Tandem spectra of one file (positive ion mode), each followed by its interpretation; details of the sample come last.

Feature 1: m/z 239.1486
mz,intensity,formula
45.0341,100,C2H5O+
89.0612,17,
107.0713,7,
133.0884,8,
177.1126,14,C8H17O4+
Result: [M+H]+ of C10H22O6; probably pentaethylene glycol, OCCOCCOCCOCCOCCO or a near isomer. Estimated probability 0.79. Eluted at 4470 s.
Structure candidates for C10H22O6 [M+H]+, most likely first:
- 32% pentaethylene glycol, OCCOCCOCCOCCOCCO
- 68% not listed

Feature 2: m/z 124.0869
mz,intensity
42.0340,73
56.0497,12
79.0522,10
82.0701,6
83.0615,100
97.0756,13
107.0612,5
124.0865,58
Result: Ion formula C6H10N3+; adduct and structure open. This scan alone may not settle the call. Eluted at 4416 s.

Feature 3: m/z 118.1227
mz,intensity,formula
44.0502,43,C2H6N+
45.0339,16,C2H5O+
46.0657,6,C2H8N+
58.0657,78,C3H8N+
59.0733,100,
72.0811,29,C4H10N+
74.0972,6,C4H12N+
100.1117,16,C6H14N+
118.1219,12,precursor
Result: [M+H]+ of C6H15NO, probably N,N-Diethylethanolamine, CCN(CC)CCO. Estimated probability 0.80. Eluted at 4472 s.
Structure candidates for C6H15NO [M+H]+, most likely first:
- 80% N,N-Diethylethanolamine, CCN(CC)CCO
- 20% not listed

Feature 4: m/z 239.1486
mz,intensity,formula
43.0180,14,C2H3O+
45.0340,100,C2H5O+
89.0619,18,
107.0681,19,
131.0828,16,
Result: [M+H]+ of C10H22O6; best candidate, uncertain: pentaethylene glycol, OCCOCCOCCOCCOCCO. This scan alone may not settle the call. Estimated probability 0.61. Eluted at 4438 s.
Structure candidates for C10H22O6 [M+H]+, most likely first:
- 61% pentaethylene glycol, OCCOCCOCCOCCOCCO
- 39% not listed

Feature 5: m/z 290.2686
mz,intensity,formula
56.0490,12,C3H6N+
58.0655,19,C3H8N+
68.0490,7,C4H6N+
71.0854,10,C5H11+
88.0764,12,C4H10NO+
97.0608,6,
118.0836,7,
122.0809,29,C4H12NO3+
164.9200,4,
183.0850,4,
242.2465,52,C15H32NO+
243.2500,9,
272.2530,8,
290.2692,100,precursor
Result: [M+H]+ of C16H35NO3; a weak lead is N,N-bis(2-hydroxyethyl)dodecan-1-amine oxide, CCCCCCCCCCCC[N+]([O-])(CCO)CCO or something close to it. Estimated probability 0.51. Eluted at 4397 s.
Structure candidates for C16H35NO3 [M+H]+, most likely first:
- 30% N,N-bis(2-hydroxyethyl)dodecan-1-amine oxide, CCCCCCCCCCCC[N+]([O-])(CCO)CCO
- 70% not listed

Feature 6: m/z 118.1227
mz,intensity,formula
44.0501,52,C2H6N+
45.0342,19,C2H5O+
58.0656,78,C3H8N+
59.0734,100,
72.0809,31,C4H10N+
74.0965,22,C4H12N+
100.1117,21,C6H14N+
118.1223,12,precursor
Result: [M+H]+ of C6H15NO, probably N,N-Diethylethanolamine, CCN(CC)CCO. Estimated probability 0.80. Eluted at 4439 s.
Structure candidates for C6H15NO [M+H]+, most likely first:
- 80% N,N-Diethylethanolamine, CCN(CC)CCO
- 20% not listed

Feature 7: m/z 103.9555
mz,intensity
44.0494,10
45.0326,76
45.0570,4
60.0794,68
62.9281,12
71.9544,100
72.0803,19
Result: Not annotated. Eluted at 4410 s.

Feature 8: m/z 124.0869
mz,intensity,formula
42.0344,68,C2H4N+
42.0555,3,
81.0685,4,
83.0607,74,C4H7N2+
96.0420,8,
107.0554,24,
122.0240,14,
124.0868,100,precursor
Result: Ion formula C6H10N3+; adduct and structure open. This scan alone may not settle the call. Estimated probability 0.98. Eluted at 4447 s.

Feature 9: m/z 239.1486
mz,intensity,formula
45.0338,100,C2H5O+
46.0374,12,
72.0810,6,
89.0594,46,C4H9O2+
97.0651,7,C6H9O+
133.0834,10,
Result: [M+H]+ of C10H22O6; probably pentaethylene glycol, OCCOCCOCCOCCOCCO or a near isomer. Estimated probability 0.79. Eluted at 4406 s.
Structure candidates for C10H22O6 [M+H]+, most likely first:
- 33% pentaethylene glycol, OCCOCCOCCOCCOCCO
- 67% not listed

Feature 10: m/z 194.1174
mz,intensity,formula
58.0662,53,
77.0382,14,C6H5+
107.0500,9,
135.0437,100,C8H7O2+
137.0834,7,
148.9100,13,
Result: Ion formula C11H16NO2+; adduct and structure open. This scan alone may not settle the call. Estimated probability 0.96. Eluted at 4443 s.

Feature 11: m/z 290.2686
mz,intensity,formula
56.0499,48,C3H6N+
118.0853,18,C5H12NO2+
122.0816,25,C4H12NO3+
217.0867,10,
242.2466,34,C15H32NO+
242.7457,6,
242.9056,3,
243.2487,2,
272.2529,9,
290.2664,100,precursor
Result: C16H36NO3+; most likely C16H35NO3 as [M+H]+. No structure assigned. Estimated probability 0.73. Eluted at 4361 s.
Structure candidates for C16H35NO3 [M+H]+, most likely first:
- 37% N,N-bis(2-hydroxyethyl)dodecan-1-amine oxide, CCCCCCCCCCCC[N+]([O-])(CCO)CCO
- 63% not listed

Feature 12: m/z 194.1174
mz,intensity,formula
58.0644,37,C3H8N+
89.0598,12,
107.0496,13,C7H7O+
134.8920,8,
135.0443,100,C8H7O2+
Result: [M]+ of C11H16NO2; best candidate, uncertain: (4-carboxyphenyl)methyl-trimethylazanium, C[N+](C)(C)Cc1ccc(C(=O)O)cc1. Estimated probability 0.57. Eluted at 4372 s.
Structure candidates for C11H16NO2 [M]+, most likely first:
- 57% (4-carboxyphenyl)methyl-trimethylazanium, C[N+](C)(C)Cc1ccc(C(=O)O)cc1
- 6% (3-carboxyphenyl)methyl-trimethylazanium, C[N+](C)(C)Cc1cccc(C(=O)O)c1
- 37% not listed

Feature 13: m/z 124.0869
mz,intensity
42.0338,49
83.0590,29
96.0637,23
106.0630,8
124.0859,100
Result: Ion formula C6H10N3+; adduct and structure open. This scan alone may not settle the call. Eluted at 4514 s.

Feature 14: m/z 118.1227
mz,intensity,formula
44.0502,31,C2H6N+
45.0341,18,C2H5O+
46.0654,5,C2H8N+
58.0654,74,C3H8N+
59.0733,100,
72.0811,25,C4H10N+
74.0967,10,C4H12N+
100.1119,24,C6H14N+
118.1226,13,precursor
Result: [M+H]+ of C6H15NO, probably N,N-Diethylethanolamine, CCN(CC)CCO. Estimated probability 0.80. Eluted at 4406 s.
Structure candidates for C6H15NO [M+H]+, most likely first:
- 80% N,N-Diethylethanolamine, CCN(CC)CCO
- 20% not listed

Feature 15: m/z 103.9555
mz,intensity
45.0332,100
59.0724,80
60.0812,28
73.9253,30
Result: Unknown. Eluted at 4508 s.

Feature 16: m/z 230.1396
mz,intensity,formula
58.0660,28,C3H8N+
62.0599,17,
82.0649,61,C5H8N+
84.9598,99,
107.0595,58,C6H7N2+
124.0831,21,
141.1016,7,
149.0808,26,C7H9N4+
230.1384,100,precursor
Result: Ion formula probably C12H16N5+. Estimated probability 0.78. Eluted at 4420 s.

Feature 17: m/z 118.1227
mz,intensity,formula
44.0501,42,C2H6N+
45.0342,19,C2H5O+
58.0656,77,C3H8N+
59.0732,100,
72.0809,27,C4H10N+
74.0961,10,C4H12N+
100.1117,15,C6H14N+
118.1220,11,precursor
Result: [M+H]+ of C6H15NO, probably N,N-Diethylethanolamine, CCN(CC)CCO. Estimated probability 0.80. Eluted at 4504 s.
Structure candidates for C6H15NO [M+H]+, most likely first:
- 80% N,N-Diethylethanolamine, CCN(CC)CCO
- 20% not listed

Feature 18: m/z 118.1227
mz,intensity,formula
44.0500,51,C2H6N+
45.0338,19,C2H5O+
58.0656,84,C3H8N+
59.0731,100,
72.0812,27,C4H10N+
74.0959,8,C4H12N+
100.1123,19,C6H14N+
118.1221,10,precursor
Result: [M+H]+ of C6H15NO, probably N,N-Diethylethanolamine, CCN(CC)CCO. Estimated probability 0.80. Eluted at 4373 s.
Structure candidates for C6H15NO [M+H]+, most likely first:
- 80% N,N-Diethylethanolamine, CCN(CC)CCO
- 20% not listed

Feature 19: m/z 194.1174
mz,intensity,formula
58.0651,15,C3H8N+
107.0500,15,
135.0447,100,C8H7O2+
152.9040,13,
154.0847,20,
190.2069,7,
Result: Ion formula probably C11H16NO2+. This spectrum alone may not be enough to confirm it. Estimated probability 0.66. Eluted at 4348 s.

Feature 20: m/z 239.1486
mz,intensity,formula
45.0342,100,C2H5O+
89.0594,26,C4H9O2+
112.0996,22,
135.0905,17,
163.1063,5,
181.0780,21,
Result: C10H23O6+; most likely C10H22O6 as [M+H]+. No structure assigned. This scan alone may not settle the call. Estimated probability 0.92. Eluted at 4507 s.
Structure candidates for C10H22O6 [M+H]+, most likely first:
- 46% pentaethylene glycol, OCCOCCOCCOCCOCCO
- 54% not listed

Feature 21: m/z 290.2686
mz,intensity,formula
43.0547,30,C3H7+
45.0314,7,
56.0487,15,C3H6N+
72.0803,5,C4H10N+
74.0599,37,C3H8NO+
81.0697,8,C6H9+
85.1010,22,C6H13+
109.1009,11,C8H13+
125.0798,7,
159.0807,14,
159.9014,8,
216.9725,7,
232.1026,8,
242.2469,26,C15H32NO+
272.2156,12,
290.2695,100,precursor
Result: Ion formula probably C16H36NO3+. Estimated probability 0.70. Eluted at 4478 s.
Structure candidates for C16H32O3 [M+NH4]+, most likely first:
- 23% 16-hydroxypalmitic acid, O=C(O)CCCCCCCCCCCCCCCO
- 5% hydroxyhexadecanoate, CCCCCCCCCCCCCCC(O)C(=O)O
- 72% not listed

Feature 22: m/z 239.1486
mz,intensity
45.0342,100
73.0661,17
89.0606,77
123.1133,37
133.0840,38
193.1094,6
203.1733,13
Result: Ion formula C10H23O6+; adduct and structure open. This scan alone may not settle the call. Eluted at 4367 s.

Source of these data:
Source: Homo sapiens
Mass spectrometer: 6545 Q-TOF LC/MS
Study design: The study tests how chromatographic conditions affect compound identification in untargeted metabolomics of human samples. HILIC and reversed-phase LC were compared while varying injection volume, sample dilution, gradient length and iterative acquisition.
Dose: 2 uL injection
Data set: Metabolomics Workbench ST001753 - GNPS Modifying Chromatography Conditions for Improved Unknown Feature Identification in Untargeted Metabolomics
